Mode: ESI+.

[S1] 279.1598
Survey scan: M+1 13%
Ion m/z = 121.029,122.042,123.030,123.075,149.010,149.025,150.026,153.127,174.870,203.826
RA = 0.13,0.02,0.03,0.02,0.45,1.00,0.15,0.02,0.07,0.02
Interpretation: Tentative composition C16H23O4+. This scan alone may not settle the call. Some main peaks are unassigned, so the spectrum may be mixed. Eluted at 78 s. Collision energy 20.

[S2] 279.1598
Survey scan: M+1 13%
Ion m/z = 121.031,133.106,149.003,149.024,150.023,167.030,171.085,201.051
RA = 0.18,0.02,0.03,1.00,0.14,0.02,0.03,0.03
annotation = -,-,-,C8H5O3+,-,-,-,-
Interpretation: Tentatively Dibutyl phthalate, CCCCOC(=O)c1ccccc1C(=O)OCCCC or a related isomer (C16H22O4, [M+H]+). Likely class: Benzene and substituted derivatives. This scan alone may not settle the call. Confidence 0.52. Eluted at 78 s. Collision energy 20.
Structure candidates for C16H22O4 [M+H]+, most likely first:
Octyl hydrogen phthalate, CCCCCCCCOC(=O)c1ccccc1C(=O)O: 0.14
Butyl isobutyl phthalate, CCCCOC(=O)c1ccccc1C(=O)OCC(C)C: 0.13
Dibutyl phthalate, CCCCOC(=O)c1ccccc1C(=O)OCCCC: 0.09
other: 0.64

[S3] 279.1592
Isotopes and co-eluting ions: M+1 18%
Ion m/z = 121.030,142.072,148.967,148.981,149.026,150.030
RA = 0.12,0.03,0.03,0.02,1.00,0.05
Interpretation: Composition C16H23O4+; not identified further. This scan alone may not settle the call. Some main peaks are unassigned, so the spectrum may be mixed. Eluted at 78 s. Collision energy 20.

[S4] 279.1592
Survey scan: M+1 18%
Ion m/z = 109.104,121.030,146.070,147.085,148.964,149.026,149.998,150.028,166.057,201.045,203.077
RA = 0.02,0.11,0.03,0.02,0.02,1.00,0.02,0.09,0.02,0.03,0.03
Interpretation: Tentative composition C16H23O4+. Some main peaks are unassigned, so the spectrum may be mixed. Eluted at 78 s. Collision energy 20.

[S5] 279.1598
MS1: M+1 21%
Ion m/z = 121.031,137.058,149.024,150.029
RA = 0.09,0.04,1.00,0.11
annotation = -,-,C8H5O3+,-
Interpretation: Tentatively Dibutyl phthalate, CCCCOC(=O)c1ccccc1C(=O)OCCCC or a related isomer (C16H22O4, [M+H]+). This scan alone may not settle the call. Confidence 0.52. Eluted at 79 s. Collision energy 20.
Structure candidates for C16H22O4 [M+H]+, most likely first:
Octyl hydrogen phthalate, CCCCCCCCOC(=O)c1ccccc1C(=O)O: 0.14
Butyl isobutyl phthalate, CCCCOC(=O)c1ccccc1C(=O)OCC(C)C: 0.13
Dibutyl phthalate, CCCCOC(=O)c1ccccc1C(=O)OCCCC: 0.09
other: 0.64

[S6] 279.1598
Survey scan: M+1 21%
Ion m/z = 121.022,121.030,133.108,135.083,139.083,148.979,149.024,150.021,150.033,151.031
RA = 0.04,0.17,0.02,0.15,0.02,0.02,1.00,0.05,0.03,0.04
annotation = -,-,-,-,-,-,C8H5O3+,-,-,-
Interpretation: Tentative composition C16H23O4+. Likely class: Benzene and substituted derivatives. This scan alone may not settle the call. Confidence 0.88. Eluted at 79 s. Collision energy 20.
Structure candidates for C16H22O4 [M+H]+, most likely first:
Dibutyl phthalate, CCCCOC(=O)c1ccccc1C(=O)OCCCC: 0.27
Diisobutyl phthalate, CC(C)COC(=O)c1ccccc1C(=O)OCC(C)C: 0.04
other: 0.69

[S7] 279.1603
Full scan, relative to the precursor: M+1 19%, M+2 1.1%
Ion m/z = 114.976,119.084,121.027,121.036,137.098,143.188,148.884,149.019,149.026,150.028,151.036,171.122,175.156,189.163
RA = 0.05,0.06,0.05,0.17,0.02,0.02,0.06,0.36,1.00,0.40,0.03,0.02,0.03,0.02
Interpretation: Composition C16H23O4+; not identified further. This scan alone may not settle the call. Some main peaks are unassigned, so the spectrum may be mixed. Eluted at 80 s. Collision energy 20.

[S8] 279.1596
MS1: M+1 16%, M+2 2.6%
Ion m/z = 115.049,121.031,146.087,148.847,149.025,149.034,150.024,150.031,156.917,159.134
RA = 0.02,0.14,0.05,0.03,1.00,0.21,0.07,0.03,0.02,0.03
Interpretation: Composition C16H23O4+; not identified further. This scan alone may not settle the call. Some main peaks are unassigned, so the spectrum may be mixed. Eluted at 80 s. Collision energy 20.

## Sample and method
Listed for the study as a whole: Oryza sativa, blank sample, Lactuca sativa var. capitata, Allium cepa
Acquired on: Waters Xevo G2 Q-Tof
This injection: tissue: seed; organism: Glycine max; cultivar: Tsurunoko
Study: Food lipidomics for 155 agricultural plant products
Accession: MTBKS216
